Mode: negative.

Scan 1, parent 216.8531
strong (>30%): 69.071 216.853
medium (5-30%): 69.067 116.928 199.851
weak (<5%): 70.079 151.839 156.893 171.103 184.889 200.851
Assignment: Reads as inorganic or metal-containing ion. A better scan would help confirm this. Estimated probability 0.78. RT 2.8 min. CE 21.5.

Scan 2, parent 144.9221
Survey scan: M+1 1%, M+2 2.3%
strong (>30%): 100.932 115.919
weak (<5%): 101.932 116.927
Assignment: Reads as inorganic or metal-containing ion. Estimated probability 0.80. RT 2.8 min. CE 21.5.

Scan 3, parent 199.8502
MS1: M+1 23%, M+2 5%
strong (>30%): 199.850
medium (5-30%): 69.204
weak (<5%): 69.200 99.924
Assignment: Reads as inorganic or metal-containing ion. A better scan would help confirm this. Estimated probability 0.78. RT 2.8 min. CE 21.5.

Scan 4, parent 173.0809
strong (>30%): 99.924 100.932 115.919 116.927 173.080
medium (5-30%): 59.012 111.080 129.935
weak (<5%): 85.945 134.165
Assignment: Reads as inorganic or metal-containing ion. Estimated probability 0.80. RT 2.8 min. CE 21.5.

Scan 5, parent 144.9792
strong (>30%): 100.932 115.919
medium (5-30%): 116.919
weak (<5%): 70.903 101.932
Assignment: Reads as inorganic or metal-containing ion. Estimated probability 0.80. The spectrum may be mixed. RT 2.6 min. CE 21.5.

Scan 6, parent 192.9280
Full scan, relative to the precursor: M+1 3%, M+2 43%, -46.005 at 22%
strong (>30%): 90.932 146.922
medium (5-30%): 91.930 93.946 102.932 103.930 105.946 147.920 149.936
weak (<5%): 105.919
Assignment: Reads as inorganic or metal-containing ion. Estimated probability 0.80. RT 2.8 min. CE 21.5.

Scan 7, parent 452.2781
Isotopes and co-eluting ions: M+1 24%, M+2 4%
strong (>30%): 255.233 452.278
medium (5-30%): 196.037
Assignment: Probably LPE 16:0, C21H44NO7P, as [M-H]-. Estimated probability 0.78. RT 2.8 min. CE 21.5.

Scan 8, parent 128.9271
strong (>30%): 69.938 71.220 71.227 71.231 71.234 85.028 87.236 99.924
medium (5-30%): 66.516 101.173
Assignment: Reads as inorganic or metal-containing ion. A better scan would help confirm this. Estimated probability 0.78. The spectrum may be mixed. RT 2.8 min. CE 21.5.

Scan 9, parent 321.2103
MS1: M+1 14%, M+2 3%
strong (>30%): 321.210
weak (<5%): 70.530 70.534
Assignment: Tentative composition C16H33O4S-. A better scan would help confirm this. RT 2.8 min. CE 21.5.

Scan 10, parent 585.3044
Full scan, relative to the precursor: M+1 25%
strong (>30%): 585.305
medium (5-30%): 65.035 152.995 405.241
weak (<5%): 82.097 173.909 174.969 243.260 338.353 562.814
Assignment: Losses from the precursor: C6H12O6 to 405.241. Tentative composition C26H50O12P-. A better scan would help confirm this. RT 2.7 min. CE 21.5.

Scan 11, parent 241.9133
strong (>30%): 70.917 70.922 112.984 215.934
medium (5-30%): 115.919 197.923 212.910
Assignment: Reads as inorganic or metal-containing ion. Estimated probability 0.80. RT 2.7 min. CE 21.5.

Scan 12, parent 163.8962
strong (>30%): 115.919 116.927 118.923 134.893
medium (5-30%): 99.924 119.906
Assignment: Reads as inorganic or metal-containing ion. Estimated probability 0.80. RT 2.7 min. CE 21.5.

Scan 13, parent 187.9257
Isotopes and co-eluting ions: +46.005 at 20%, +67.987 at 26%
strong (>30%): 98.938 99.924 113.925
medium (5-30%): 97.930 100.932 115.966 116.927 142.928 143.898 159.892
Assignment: Reads as inorganic or metal-containing ion. Estimated probability 0.80. RT 2.6 min. CE 21.5.

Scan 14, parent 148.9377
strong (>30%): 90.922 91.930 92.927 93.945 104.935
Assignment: Reads as inorganic or metal-containing ion. Estimated probability 0.80. The spectrum may be mixed. RT 2.7 min. CE 21.5.

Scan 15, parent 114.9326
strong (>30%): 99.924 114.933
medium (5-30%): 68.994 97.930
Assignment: Reads as inorganic or metal-containing ion. A better scan would help confirm this. Estimated probability 0.78. RT 2.7 min. CE 21.5.

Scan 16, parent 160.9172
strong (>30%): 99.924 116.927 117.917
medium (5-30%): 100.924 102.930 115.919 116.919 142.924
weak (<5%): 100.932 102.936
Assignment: Reads as inorganic or metal-containing ion. Estimated probability 0.80. The spectrum may be mixed. RT 2.7 min. CE 21.5.

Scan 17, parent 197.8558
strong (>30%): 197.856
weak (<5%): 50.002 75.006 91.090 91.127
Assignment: Reads as inorganic or metal-containing ion. A better scan would help confirm this. Estimated probability 0.78. RT 2.8 min. CE 21.5.

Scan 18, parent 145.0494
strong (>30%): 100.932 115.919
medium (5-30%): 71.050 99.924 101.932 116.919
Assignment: Reads as inorganic or metal-containing ion. Estimated probability 0.80. The spectrum may be mixed. RT 2.8 min. CE 21.5.

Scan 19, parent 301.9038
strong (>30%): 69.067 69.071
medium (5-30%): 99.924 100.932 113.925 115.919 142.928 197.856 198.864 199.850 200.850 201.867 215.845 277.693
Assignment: Reads as inorganic or metal-containing ion. Estimated probability 0.65. RT 2.6 min. CE 21.5.

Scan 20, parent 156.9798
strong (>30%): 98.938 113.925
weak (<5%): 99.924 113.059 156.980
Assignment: Reads as inorganic or metal-containing ion. Estimated probability 0.80. RT 2.6 min. CE 21.5.

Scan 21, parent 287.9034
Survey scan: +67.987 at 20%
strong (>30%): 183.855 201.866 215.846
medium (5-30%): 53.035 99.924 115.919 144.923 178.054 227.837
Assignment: Reads as inorganic or metal-containing ion. Estimated probability 0.80. RT 2.7 min. CE 21.5.

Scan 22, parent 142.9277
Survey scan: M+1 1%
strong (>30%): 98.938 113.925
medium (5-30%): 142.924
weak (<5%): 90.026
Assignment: Reads as inorganic or metal-containing ion. A better scan would help confirm this. Estimated probability 0.78. RT 2.7 min. CE 21.5.

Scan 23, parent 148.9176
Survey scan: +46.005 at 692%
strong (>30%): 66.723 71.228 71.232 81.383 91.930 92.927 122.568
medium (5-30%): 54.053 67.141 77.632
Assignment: Reads as inorganic or metal-containing ion. Estimated probability 0.80. RT 2.8 min. CE 21.5.

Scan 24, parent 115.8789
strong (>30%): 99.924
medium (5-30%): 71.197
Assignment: Reads as inorganic or metal-containing ion. A better scan would help confirm this. Estimated probability 0.78. The spectrum may be mixed. RT 2.7 min. CE 21.5.

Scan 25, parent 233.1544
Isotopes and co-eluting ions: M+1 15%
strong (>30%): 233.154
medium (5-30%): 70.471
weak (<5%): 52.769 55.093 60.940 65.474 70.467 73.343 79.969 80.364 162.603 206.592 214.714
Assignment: Tentative composition C15H21O2-. This ion alone may not settle the call. RT 2.6 min. CE 21.5.

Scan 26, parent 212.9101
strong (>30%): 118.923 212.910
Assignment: Reads as inorganic or metal-containing ion. Estimated probability 0.80. RT 2.8 min. CE 21.5.

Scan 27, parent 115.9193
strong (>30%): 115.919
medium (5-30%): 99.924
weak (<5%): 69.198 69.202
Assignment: Reads as inorganic or metal-containing ion. A better scan would help confirm this. Estimated probability 0.78. RT 2.8 min. CE 21.5.

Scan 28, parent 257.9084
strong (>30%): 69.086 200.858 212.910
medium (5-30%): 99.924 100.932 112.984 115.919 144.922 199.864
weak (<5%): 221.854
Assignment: Reads as inorganic or metal-containing ion. Estimated probability 0.80. RT 2.8 min. CE 21.5.

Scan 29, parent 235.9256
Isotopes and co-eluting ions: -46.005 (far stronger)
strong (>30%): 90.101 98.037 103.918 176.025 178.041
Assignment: Reads as inorganic or metal-containing ion. A better scan would help confirm this. Estimated probability 0.78. RT 2.7 min. CE 21.5.

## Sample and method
Sample origin: Solanum lycopersicum
Mass spectrometer: Thermo Q Exactive Plus Orbitrap
Sample metadata: method: C30 reversed phase, negative mode; treatment: control (no waterlogging); extract: isopropanol/chloroform/methanol lipid extraction; material: roots; strain: Moneymaker
Title: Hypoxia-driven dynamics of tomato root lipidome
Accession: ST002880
